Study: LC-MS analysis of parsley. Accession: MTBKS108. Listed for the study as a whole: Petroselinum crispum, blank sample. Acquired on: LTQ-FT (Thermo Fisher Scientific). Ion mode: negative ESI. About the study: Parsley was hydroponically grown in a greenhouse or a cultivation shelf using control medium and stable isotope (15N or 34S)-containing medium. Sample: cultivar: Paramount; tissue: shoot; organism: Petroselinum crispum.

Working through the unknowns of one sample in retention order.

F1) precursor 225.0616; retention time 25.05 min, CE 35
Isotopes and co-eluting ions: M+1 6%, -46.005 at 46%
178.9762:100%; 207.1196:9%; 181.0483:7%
Ion formula probably C7H13O8-. This scan alone may not settle the call. Some main peaks are unassigned, so the spectrum may be mixed.

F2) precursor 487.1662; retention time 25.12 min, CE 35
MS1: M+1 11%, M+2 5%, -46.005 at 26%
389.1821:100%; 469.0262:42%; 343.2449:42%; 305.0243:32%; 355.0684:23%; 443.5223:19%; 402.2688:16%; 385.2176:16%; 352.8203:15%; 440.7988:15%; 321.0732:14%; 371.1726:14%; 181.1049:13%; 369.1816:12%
Ion formula probably C18H31O15-. This scan alone may not settle the call. Some main peaks are unassigned, so the spectrum may be mixed.

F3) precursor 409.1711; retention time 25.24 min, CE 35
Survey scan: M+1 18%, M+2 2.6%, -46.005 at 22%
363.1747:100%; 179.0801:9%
The ion is C17H29O11-. This scan alone may not settle the call. Some main peaks are unassigned, so the spectrum may be mixed.
